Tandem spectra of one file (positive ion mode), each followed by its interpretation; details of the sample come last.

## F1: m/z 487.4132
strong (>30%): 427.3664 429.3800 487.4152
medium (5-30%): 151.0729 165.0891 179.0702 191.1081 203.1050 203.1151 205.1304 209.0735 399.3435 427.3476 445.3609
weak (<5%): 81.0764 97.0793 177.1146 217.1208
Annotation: Tentative composition C32H55O3+. This scan alone may not settle the call. Much of the strong signal is not assigned to this ion. Retention time: 476 s.

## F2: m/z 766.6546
strong (>30%): 766.6570 [C46H88NO7+ (precursor)]
medium (5-30%): 264.2683 [C18H34N+] 586.5900 [C40H76NO+]
weak (<5%): 102.1268 [C6H16N+] 184.0720 252.2643 282.2853 340.3606 369.3555 444.3358 574.5786 581.5437 588.5991 588.6298 604.5974 [C40H78NO2+] 625.6057 707.5349 764.1609
Annotation: Ion C46H88NO7+, likely [M+H-H2O]+ of C46H89NO8; structure open. This scan alone may not settle the call. Retention time: 480 s.

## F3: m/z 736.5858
strong (>30%): 369.3513 [C27H45+] 736.5875 [C47H78NO5+ (precursor)]
medium (5-30%): 351.2151 [C20H31O5+] 701.5755 [C47H75NO3+•] 719.5626 [C47H75O5+]
weak (<5%): 74.0971 161.1277 178.9967 184.0727 333.2048 [C20H29O4+] 370.3437 371.3632 379.3354 [C28H43+] 431.2882 569.5011 595.5802 [C42H75O+] 595.6008 618.1761
Annotation: Tentative composition C47H78NO5+. Class: Steroids and steroid derivatives. This scan alone may not settle the call. Retention time: 489 s.

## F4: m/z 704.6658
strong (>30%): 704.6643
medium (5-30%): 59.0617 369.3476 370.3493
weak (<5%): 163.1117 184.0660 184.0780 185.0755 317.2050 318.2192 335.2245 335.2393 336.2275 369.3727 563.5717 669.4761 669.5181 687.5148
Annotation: No formula scored well. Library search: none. Retention time: 493 s.

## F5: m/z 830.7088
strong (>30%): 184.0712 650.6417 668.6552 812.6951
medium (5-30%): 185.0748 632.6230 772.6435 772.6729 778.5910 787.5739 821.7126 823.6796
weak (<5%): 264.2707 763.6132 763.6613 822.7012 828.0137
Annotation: Neutral losses: H2O to 812.6951, C6H10O5 to 668.6552, C6H12O6 to 650.6417. No formula scored well. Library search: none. Retention time: 496 s.

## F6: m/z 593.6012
strong (>30%): 310.3100 [C20H40NO+] 593.5967 [C38H77N2O2+ (precursor)]
medium (5-30%): 225.1075 309.3289 327.3295
weak (<5%): 59.0616 327.3548 427.3502 575.5884 [C38H75N2O+]
Annotation: Tentatively CCCCCCCCCCCCCCCCCC(=O)NCCNC(=O)CCCCCCCCCCCCCCCCC or a related isomer (C38H76N2O2, [M+H]+). Class: Fatty Acyls. This scan alone may not settle the call. Retention time: 498 s.
Possible structures for C38H76N2O2 [M+H]+ (probability): 0.61 CCCCCCCCCCCCCCCCCC(=O)NCCNC(=O)CCCCCCCCCCCCCCCCC; 0.39 not listed

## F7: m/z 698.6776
strong (>30%): 369.3529 [C27H45+] 698.6766 [C47H88NO2+ (precursor)]
medium (5-30%): 59.0629 295.2290 638.1424 663.5823
weak (<5%): 88.1122 215.1830 257.2335 370.3575 371.3591 441.2372 521.1633 640.5942 640.6246 663.5608 681.4584 681.4805
Annotation: Tentatively CCCCCCCCCCCCCCCCCCCC(=O)OC1CCC2(C)C(=CCC3C2CCC2(C)C(C(C)CCCC(C)C)CCC32)C1 or a related isomer (C47H84O2, [M+NH4]+). This scan alone may not settle the call. Retention time: 499 s.
Possible structures for C47H84O2 [M+NH4]+ (probability): 0.29 CCCCCCCCCCCCCCCCCCCC(=O)OC1CCC2(C)C(=CCC3C2CCC2(C)C(C(C)CCCC(C)C)CCC32)C1; 0.71 not listed

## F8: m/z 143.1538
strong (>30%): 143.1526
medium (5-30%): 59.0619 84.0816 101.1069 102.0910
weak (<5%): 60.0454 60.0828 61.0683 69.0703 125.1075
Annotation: Ion C8H19N2+, likely [M+H]+ of C8H18N2; structure open. Retention time: 500 s.

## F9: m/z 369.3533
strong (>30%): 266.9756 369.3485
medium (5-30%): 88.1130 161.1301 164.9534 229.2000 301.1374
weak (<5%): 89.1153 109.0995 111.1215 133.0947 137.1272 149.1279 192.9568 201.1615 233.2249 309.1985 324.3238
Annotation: Low-mass fragments fit 149.1279 C6H17N2O2+, 88.1130 C5H14N+. No formula scored well. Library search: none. Retention time: 501 s.

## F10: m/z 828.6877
strong (>30%): 828.6852 [C48H95NO7P+ (precursor)]
medium (5-30%): 184.0724 [C5H15NO4P+]
weak (<5%): 645.4856 [C36H70O7P+] 769.4823
Annotation: Ion C48H95NO7P+, likely [M+H]+ of C48H94NO7P; structure open. Class: Glycerophospholipids. Retention time: 502 s.

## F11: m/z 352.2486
strong (>30%): 74.0966 [C4H12N+] 352.2494 [C20H34NO4+ (precursor)]
weak (<5%): 279.0865
Annotation: Ion formula C20H34NO4+; adduct and structure open. This scan alone may not settle the call. Retention time: 505 s.

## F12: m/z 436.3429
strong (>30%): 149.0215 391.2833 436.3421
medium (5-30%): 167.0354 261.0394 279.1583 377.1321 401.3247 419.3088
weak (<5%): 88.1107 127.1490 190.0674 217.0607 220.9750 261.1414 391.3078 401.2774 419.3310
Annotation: Tentative composition C26H46NO4+. This scan alone may not settle the call. Retention time: 508 s.

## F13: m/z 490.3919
strong (>30%): 100.1116 [C6H14N+] 361.3102 [C24H41O2+] 417.3709 [C28H49O2+] 490.3889 [C30H52NO4+ (precursor)]
medium (5-30%): 391.2868 473.4200
weak (<5%): 83.0883 95.0507 102.1256 147.0977 151.1127 267.2653 416.0551 455.3458 455.3879 473.2932 473.4667
Annotation: Tentative composition C30H52NO4+. Retention time: 508 s.

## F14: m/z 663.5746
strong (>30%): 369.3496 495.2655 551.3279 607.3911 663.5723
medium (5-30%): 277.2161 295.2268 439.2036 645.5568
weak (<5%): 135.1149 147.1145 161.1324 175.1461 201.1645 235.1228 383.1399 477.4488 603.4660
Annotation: Ion C45H75O3+, likely [M+H]+ of C45H74O3; structure open. Retention time: 515 s.

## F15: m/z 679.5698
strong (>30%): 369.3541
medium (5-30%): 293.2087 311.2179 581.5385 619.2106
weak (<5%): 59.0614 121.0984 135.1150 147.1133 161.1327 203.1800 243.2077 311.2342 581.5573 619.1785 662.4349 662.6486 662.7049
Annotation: Tentative composition C45H75O4+. Another ion of the same compound would help confirm this. Retention time: 526 s.

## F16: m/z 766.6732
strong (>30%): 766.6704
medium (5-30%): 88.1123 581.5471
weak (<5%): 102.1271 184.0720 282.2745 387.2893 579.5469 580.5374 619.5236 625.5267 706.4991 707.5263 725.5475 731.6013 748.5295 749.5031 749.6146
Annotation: Low-mass fragments fit 102.1271 C6H16N+, 88.1123 C5H14N+. No formula scored well. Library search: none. Retention time: 532 s.

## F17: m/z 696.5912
strong (>30%): 369.3502 [C27H45+] 581.5416
medium (5-30%): 293.2107 [C18H29O3+] 311.2211 [C18H31O4+] 579.5354 [C37H71O4+] 679.5671 [C45H75O4+]
weak (<5%): 59.0618 580.5420 [C40H70NO+] 633.6362 679.4368
Annotation: Ion C45H78NO4+, likely [M+NH4]+ of C45H74O4; structure open. Class: Steroids and steroid derivatives. Retention time: 535 s.

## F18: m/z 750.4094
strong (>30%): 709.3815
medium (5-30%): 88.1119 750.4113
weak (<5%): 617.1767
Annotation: Low-mass fragments fit 88.1119 C5H14N+. Formula candidates: C39H60NO13+ (score 0.14, explains 76%). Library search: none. Retention time: 544 s.

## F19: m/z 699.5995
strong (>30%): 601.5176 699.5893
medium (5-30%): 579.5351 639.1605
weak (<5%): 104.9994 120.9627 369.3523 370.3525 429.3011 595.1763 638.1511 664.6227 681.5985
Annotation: Likely inorganic or metal-containing ion. Retention time: 546 s.

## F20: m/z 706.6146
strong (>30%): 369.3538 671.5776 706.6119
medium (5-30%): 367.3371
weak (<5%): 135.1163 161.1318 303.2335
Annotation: Ion formula C47H80NO3+; adduct and structure open. Retention time: 559 s.

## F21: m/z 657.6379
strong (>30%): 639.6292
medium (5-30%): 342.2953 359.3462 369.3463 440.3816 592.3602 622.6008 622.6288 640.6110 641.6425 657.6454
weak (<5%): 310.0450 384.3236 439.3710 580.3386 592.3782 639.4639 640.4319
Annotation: Formula candidates: C41H85O5+ (score 0.55, explains 30%); C42H81N4O+ (score 0.12, explains 35%). The first would be C41H84O5 as [M+H]+. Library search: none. Retention time: 561 s.

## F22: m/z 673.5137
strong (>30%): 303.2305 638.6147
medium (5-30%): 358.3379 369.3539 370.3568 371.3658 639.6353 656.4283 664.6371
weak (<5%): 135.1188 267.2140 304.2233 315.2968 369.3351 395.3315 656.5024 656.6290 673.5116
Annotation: Likely inorganic or metal-containing ion. This scan alone may not settle the call. Retention time: 561 s.

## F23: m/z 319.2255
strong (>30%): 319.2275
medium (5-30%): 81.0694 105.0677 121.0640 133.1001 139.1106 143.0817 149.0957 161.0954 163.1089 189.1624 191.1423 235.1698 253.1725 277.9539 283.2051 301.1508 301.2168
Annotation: Tentative composition C20H31O3+. Retention time: 568 s.

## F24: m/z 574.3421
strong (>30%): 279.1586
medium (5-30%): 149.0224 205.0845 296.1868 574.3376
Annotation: Formula candidates: C29H52NO8S+ (score 0.16, explains 95%); C32H48NO8+ (score 0.12, explains 95%); C25H52NO13+ (score 0.09, explains 95%). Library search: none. Retention time: 588 s.

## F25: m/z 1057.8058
strong (>30%): 997.7243 [C67H97O6+] 999.7330 [C66H97NO6+•]
medium (5-30%): 184.0721 [C9H12O4+•] 923.6927 [C64H91O4+] 975.7308 [C67H95N2O3+] 1013.7608 [C68H101O6+]
weak (<5%): 691.5024 923.7339 953.6879 972.7177 986.7892 997.6561 1054.4652
Annotation: Tentative composition C69H105N2O6+. Another ion of the same compound would help confirm this. Retention time: 590 s.

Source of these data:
Source: Mus musculus
Treatment: high-fat diet plus streptozotocin
Strain: C57BL/6
Material: plasma
Time: 24 weeks of age
Study: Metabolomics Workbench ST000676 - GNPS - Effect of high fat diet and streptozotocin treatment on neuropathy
